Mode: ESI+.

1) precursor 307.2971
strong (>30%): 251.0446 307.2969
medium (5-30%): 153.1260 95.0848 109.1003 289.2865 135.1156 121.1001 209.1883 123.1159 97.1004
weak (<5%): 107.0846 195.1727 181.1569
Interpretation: Ion formula probably C21H39O+. Eluted at 18.9 min.

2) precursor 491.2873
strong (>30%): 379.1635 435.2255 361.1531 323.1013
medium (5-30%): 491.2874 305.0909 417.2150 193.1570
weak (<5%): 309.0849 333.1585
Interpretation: C28H44O5P+; most likely C28H43O5P as [M+H]+. No structure assigned. Eluted at 20.2 min.
Peaks:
- 491.2874 = C28H44O5P+ (precursor)
- 435.2255 = C24H36O5P+
- 417.2150 = C24H34O4P+
- 379.1635 = C20H28O5P+
- 361.1531 = C20H26O4P+
- 323.1013 = C16H20O5P+
- 305.0909 = C16H18O4P+
- 193.1570 = C13H21O+

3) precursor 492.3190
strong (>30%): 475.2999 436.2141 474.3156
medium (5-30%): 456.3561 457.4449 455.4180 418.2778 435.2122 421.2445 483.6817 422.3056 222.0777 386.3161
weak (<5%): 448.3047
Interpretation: Ion formula probably C28H47NO4P+. This ion alone may not settle the call. Eluted at 19.1 min.

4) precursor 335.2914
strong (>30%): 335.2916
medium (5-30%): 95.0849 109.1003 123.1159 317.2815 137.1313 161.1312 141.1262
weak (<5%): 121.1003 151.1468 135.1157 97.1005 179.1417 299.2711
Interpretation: C22H39O2+; most likely C22H38O2 as [M+H]+. No structure assigned. Class: Fatty Acyls. Eluted at 18.7 min.
Peaks:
- 335.2916 = C22H39O2+ (precursor)
- 317.2815 = C22H37O+
- 299.2711 = C22H35+
- 179.1417 = C12H19O+
- 161.1312 = C12H17+
- 151.1468 = C11H19+
- 141.1262 = C9H17O+
- 137.1313 = C10H17+
- 135.1157 = C10H15+
- 123.1159 = C9H15+
- 121.1003 = C9H13+
- 109.1003 = C8H13+
- 97.1005 = C7H13+
- 95.0849 = C7H11+

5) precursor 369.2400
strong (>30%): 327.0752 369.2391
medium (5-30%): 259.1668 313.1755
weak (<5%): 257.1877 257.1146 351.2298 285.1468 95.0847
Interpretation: Ion formula probably C24H33O3+. This scan alone may not settle the call. Some main peaks are unassigned, so the spectrum may be mixed. Eluted at 19.0 min.

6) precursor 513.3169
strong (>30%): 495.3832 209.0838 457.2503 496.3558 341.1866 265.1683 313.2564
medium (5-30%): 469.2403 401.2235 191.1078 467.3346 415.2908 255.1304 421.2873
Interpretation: No formula scored well. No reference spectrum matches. Eluted at 19.6 min.

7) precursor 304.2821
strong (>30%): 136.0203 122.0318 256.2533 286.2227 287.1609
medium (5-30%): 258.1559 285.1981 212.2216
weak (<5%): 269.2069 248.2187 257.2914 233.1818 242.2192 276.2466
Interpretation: Ion formula probably C17H38NO3+. Some main peaks are unassigned, so the spectrum may be mixed. Eluted at 19.9 min.

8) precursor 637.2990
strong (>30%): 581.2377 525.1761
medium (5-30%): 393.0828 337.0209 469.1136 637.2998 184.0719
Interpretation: [M+H]+ of C33H50O8P2; best candidate, uncertain: CC(C)(C)c1ccc(OP2(=O)OCC3(CO2)COP(=O)(Oc2ccc(C(C)(C)C)cc2C(C)(C)C)OC3)c(C(C)(C)C)c1. This scan alone may not settle the call. Eluted at 20.1 min.
Peaks:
- 637.2998 = C33H51O8P2+ (precursor)
- 581.2377 = C29H43O8P2+
- 525.1761 = C25H35O8P2+
- 469.1136 = C21H27O8P2+
- 393.0828 = C15H23O8P2+
- 337.0209 = C11H15O8P2+
Structure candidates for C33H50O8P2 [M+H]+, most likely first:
- 60% CC(C)(C)c1ccc(OP2(=O)OCC3(CO2)COP(=O)(Oc2ccc(C(C)(C)C)cc2C(C)(C)C)OC3)c(C(C)(C)C)c1
- 40% not listed

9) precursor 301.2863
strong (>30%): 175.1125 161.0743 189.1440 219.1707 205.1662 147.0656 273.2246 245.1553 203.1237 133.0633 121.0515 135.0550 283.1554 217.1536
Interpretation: Ion formula C22H37+; adduct and structure open. This scan alone may not settle the call. Some main peaks are unassigned, so the spectrum may be mixed. Eluted at 18.4 min.

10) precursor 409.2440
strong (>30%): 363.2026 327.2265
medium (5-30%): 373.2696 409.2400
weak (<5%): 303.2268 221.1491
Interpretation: Ion formula probably C25H33N2O3+. This scan alone may not settle the call. Eluted at 20.4 min.
Peaks:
- 363.2026 = C23H27N2O2+

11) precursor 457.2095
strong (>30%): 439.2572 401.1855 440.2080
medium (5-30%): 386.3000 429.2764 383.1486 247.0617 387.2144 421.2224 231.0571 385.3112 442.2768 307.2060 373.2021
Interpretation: Ion formula C29H25N6+; adduct and structure open. This scan alone may not settle the call. Eluted at 20.6 min.

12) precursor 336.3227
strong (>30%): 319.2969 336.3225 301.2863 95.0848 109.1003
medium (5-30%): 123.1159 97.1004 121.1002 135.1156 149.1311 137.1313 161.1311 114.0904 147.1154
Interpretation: Tentatively the lipid FA 22:2 amide (C22H41NO, [M+H]+). Eluted at 18.6 min.
Peaks:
- 336.3225 = C22H42NO+ (precursor)
- 319.2969 = C22H39O+
- 301.2863 = C22H37+
- 161.1311 = C12H17+
- 149.1311 = C11H17+
- 147.1154 = C11H15+
- 137.1313 = C10H17+
- 135.1156 = C10H15+
- 123.1159 = C9H15+
- 121.1002 = C9H13+
- 114.0904 = C6H12NO+
- 109.1003 = C8H13+
- 97.1004 = C7H13+
- 95.0848 = C7H11+

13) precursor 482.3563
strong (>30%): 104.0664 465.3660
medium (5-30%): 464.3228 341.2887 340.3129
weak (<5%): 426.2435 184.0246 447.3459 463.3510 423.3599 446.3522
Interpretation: Ion formula C24H53NO6P+; adduct and structure open. This scan alone may not settle the call. Some main peaks are unassigned, so the spectrum may be mixed. Eluted at 19.7 min.

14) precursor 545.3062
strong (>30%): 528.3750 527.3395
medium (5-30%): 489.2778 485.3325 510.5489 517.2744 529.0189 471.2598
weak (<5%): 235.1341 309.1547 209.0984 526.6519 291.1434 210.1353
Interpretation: Ion formula probably C31H45O8+. This ion alone may not settle the call. Some main peaks are unassigned, so the spectrum may be mixed. Eluted at 19.5 min.

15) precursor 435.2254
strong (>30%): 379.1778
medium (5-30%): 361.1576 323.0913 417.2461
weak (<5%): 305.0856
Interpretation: Ranked ion formulas (unconfirmed): C24H36O5P+ (score 0.14, explains 41%). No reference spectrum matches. Eluted at 20.2 min.

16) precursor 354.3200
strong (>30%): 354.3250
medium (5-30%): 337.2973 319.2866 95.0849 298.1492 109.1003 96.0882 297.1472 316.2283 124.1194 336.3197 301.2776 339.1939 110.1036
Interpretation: Fragments with one fitting formula: 109.1003 C8H13+, 95.0849 C7H11+. No formula scored well. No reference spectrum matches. Eluted at 18.8 min.

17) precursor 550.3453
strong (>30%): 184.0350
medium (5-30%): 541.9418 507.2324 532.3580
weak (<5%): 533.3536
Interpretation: Ranked ion formulas (unconfirmed): C27H53NO8P+ (score 0.30, explains 43%). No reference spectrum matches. Eluted at 19.2 min.

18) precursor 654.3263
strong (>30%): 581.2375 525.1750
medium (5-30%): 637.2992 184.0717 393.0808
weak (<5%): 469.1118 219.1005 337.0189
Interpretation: Ion formula probably C33H54NO8P2+. Eluted at 19.3 min.
Peaks:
- 637.2992 = C33H51O8P2+
- 581.2375 = C29H43O8P2+
- 525.1750 = C25H35O8P2+
- 184.0717 = C5H15NO4P+
Structure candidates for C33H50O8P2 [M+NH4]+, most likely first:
- 33% CC(C)(C)c1ccc(OP2(=O)OCC3(CO2)COP(=O)(Oc2ccc(C(C)(C)C)cc2C(C)(C)C)OC3)c(C(C)(C)C)c1
- 67% not listed

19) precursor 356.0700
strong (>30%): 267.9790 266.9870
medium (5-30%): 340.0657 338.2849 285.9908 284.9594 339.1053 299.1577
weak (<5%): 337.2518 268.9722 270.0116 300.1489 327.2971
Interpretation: Likely inorganic or metal-containing ion. This scan alone may not settle the call. Eluted at 19.8 min.

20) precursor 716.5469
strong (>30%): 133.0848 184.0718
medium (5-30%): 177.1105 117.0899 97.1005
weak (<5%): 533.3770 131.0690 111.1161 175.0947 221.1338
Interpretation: Fragments with one fitting formula: 133.0848 C6H13O3+, 117.0899 C6H13O2+, 97.1005 C7H13+. Often a marker: 133.0848 (polyethylene glycol unit); isomers are possible. No formula scored well. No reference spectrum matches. Eluted at 19.3 min.

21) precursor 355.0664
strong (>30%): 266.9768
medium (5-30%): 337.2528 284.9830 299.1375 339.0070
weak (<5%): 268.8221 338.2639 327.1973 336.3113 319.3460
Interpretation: Likely siloxane background ion. This scan alone may not settle the call. Eluted at 19.8 min.

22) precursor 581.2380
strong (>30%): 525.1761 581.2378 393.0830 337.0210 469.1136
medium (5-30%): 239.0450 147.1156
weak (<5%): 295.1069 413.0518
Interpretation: Losses from the precursor: C4H8 to 525.1761. Fragments with one fitting formula: 147.1156 C11H15+. Ranked ion formulas (unconfirmed): C29H43O8P2+ (score 0.33, explains 100%). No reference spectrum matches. Eluted at 19.4 min.

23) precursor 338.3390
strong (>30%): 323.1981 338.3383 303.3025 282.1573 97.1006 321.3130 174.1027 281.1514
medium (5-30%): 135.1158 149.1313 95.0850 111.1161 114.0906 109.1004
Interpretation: Ion formula C22H44NO+; adduct and structure open. This scan alone may not settle the call. Eluted at 20.4 min.
Peaks:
- 338.3383 = C22H44NO+ (precursor)
- 321.3130 = C22H41O+
- 303.3025 = C22H39+
- 149.1313 = C11H17+
- 135.1158 = C10H15+
- 114.0906 = C6H12NO+
- 111.1161 = C8H15+
- 109.1004 = C8H13+
- 97.1006 = C7H13+
- 95.0850 = C7H11+

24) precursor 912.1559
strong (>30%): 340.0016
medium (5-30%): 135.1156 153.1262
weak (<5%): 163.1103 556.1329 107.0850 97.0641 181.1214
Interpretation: Tentatively 3-Hydroxy-3-methylglutaryl-CoA, CC(O)(CC(=O)O)CC(=O)SCCNC(=O)CCNC(=O)C(O)C(C)(C)COP(=O)(O)OP(=O)(O)OCC1OC(n2cnc3c(N)ncnc32)C(O)C1OP(=O)(O)O or a related isomer (C27H44N7O20P3S, [M+H]+). Eluted at 19.9 min.
Peaks:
- 153.1262 = C10H17O+
- 135.1156 = C10H15+
Structure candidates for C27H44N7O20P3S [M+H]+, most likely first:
- 38% 3-Hydroxy-3-methylglutaryl-CoA, CC(O)(CC(=O)O)CC(=O)SCCNC(=O)CCNC(=O)C(O)C(C)(C)COP(=O)(O)OP(=O)(O)OCC1OC(n2cnc3c(N)ncnc32)C(O)C1OP(=O)(O)O
- 62% not listed

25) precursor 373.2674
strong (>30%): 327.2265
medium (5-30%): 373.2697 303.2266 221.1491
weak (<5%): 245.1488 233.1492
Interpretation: Losses from the precursor: C2H6O to 327.2265. Ranked ion formulas (unconfirmed): C22H38NaO3+ (score 0.09, explains 96%). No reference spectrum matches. Eluted at 20.0 min.

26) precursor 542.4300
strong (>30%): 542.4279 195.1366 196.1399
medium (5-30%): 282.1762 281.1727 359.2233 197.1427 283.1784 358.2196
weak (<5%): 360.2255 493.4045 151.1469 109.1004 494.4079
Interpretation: Fragments with one fitting formula: 151.1469 C11H19+, 109.1004 C8H13+. No formula scored well. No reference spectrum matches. Eluted at 20.1 min.

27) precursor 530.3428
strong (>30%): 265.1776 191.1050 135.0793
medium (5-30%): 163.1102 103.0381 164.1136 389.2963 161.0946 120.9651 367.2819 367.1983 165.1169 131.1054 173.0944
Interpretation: Fragments with one fitting formula: 163.1102 C11H15O+, 135.0793 C9H11O+, 131.1054 C7H15O2+, 103.0381 C4H7O3+. No formula scored well. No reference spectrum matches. Eluted at 19.5 min.

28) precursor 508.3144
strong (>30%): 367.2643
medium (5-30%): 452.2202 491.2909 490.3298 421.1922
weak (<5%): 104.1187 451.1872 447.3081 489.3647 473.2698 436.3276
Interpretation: Ion formula probably C28H47NO5P+. This ion alone may not settle the call. Eluted at 20.2 min.

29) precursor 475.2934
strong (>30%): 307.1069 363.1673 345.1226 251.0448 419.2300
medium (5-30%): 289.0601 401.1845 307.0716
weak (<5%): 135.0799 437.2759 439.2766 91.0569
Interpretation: C28H44O4P+; most likely C28H43O4P as [M+H]+. No structure assigned. Some main peaks are unassigned, so the spectrum may be mixed. Eluted at 18.5 min.

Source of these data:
Species: Homo sapiens
Mass spectrometer: LTQ Orbitrap Velos
Study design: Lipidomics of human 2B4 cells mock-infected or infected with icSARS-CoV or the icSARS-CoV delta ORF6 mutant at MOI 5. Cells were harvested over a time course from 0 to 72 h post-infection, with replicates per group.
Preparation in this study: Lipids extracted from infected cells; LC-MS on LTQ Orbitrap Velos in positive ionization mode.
Dose: MOI 5
Method: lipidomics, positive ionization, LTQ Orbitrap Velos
Material: cells
Strain: 2B4
Treatment: icSARS-CoV delta ORF6 mutant infection
Time: 48 h post-infection
Study: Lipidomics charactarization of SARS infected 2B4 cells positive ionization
